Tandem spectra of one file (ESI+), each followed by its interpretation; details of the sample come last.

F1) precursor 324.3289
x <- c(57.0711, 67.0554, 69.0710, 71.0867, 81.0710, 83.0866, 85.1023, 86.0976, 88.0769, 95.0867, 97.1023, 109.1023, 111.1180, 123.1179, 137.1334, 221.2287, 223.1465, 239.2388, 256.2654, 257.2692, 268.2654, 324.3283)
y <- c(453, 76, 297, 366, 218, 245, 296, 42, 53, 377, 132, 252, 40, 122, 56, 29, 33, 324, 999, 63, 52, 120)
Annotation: Low-mass fragments fit 137.1334 C10H17+, 123.1179 C9H15+, 109.1023 C8H13+. RT 481 s.

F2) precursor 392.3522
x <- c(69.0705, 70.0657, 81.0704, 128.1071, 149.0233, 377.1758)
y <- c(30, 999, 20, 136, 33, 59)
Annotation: Low-mass fragments fit 70.0657 C4H8N+. Often a marker: 70.0657 (proline immonium); isomers are possible. RT 484 s.

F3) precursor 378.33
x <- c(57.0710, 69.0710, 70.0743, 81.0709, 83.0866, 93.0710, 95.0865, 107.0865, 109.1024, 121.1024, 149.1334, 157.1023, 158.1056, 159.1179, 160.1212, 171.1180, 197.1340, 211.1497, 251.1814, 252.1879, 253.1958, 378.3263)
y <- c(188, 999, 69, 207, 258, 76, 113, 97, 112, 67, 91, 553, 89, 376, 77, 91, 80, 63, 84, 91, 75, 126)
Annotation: Low-mass fragments fit 171.1180 C13H15+, 159.1179 C12H15+, 157.1023 C12H13+, 149.1334 C11H17+, 107.0865 C8H11+, 95.0865 C7H11+, 93.0710 C7H9+, 83.0866 C6H11+, 81.0709 C6H9+. RT 491 s.

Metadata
Organism or sample type: Euphorbiaceae
Mass spectrometer: Q-Exactive Plus
Preparation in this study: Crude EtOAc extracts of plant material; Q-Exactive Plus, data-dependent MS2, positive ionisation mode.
Method: Q-Exactive Plus, ddMS2, positive mode
Extract: ethyl acetate
Material: plant crude extract
Setting: New Caledonia
Data set: New Caledonian Euphorbiaceae part1
Accession: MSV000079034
